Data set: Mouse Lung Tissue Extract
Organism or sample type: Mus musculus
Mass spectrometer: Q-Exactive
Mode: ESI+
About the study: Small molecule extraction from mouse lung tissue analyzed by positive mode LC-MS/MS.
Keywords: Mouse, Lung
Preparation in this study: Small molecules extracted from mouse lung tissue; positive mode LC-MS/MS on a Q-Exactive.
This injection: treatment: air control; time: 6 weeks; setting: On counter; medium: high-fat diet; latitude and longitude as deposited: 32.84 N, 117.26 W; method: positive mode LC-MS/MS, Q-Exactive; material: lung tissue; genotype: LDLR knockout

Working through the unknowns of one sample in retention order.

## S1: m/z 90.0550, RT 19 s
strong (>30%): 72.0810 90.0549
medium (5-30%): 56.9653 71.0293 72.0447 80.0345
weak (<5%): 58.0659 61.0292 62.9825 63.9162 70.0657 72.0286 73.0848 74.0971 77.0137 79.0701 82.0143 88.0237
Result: Ion formula C3H8NO2+; adduct and structure open. May be an in-source fragment.

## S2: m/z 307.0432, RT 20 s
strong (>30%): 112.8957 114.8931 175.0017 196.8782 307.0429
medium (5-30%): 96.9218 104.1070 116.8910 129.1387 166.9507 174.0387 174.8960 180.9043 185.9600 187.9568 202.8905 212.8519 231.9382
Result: Reads as inorganic or metal-containing ion.

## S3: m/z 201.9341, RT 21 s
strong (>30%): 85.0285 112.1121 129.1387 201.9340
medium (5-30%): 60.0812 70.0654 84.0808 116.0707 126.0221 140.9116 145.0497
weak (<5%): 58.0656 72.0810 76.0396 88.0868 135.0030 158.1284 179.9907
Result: No annotation.

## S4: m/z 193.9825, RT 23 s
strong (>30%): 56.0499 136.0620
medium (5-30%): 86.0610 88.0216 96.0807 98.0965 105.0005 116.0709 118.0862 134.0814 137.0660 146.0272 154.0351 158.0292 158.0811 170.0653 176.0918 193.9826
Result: Unknown.

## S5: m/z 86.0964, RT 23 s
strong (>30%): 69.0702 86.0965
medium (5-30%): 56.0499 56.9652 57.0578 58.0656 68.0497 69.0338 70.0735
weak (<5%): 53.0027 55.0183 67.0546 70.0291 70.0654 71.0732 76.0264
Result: C5H12N+; most likely C5H11N as [M+H]+. No structure assigned.
Possible structures for C5H11N [M+H]+ (probability): pentan-2-imine, CCCC(C)=N: 0.05; Piperidine, C1CCNCC1: 0.05; 2-methylbutan-1-imine, CCC(C)C=N: 0.03; not listed: 0.87
Peaks: 56.0499 C3H6N+ (loss of C2H6); 58.0656 C3H8N+ (loss of C2H4); 69.0702 C5H9+ (loss of NH3); 86.0965 C5H12N+ precursor

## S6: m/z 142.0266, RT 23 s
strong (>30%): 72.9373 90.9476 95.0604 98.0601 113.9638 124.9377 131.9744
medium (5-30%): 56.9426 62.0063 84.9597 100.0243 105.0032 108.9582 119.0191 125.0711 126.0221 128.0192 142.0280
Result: Unassigned.

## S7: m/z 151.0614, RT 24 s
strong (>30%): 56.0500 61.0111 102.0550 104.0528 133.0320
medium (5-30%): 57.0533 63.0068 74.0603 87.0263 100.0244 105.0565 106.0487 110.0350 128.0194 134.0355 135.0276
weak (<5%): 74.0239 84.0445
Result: Likely Methionine, CSCCC(N)C(=O)O (C5H11NO2S, [M+H]+). The selected precursor is its M+1 isotope peak.

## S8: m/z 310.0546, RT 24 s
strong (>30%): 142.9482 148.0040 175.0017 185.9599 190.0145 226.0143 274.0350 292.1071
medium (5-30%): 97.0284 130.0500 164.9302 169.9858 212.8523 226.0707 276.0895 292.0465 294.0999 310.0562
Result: Ion formula probably C8H17NNaO8S+. This scan alone may not settle the call.
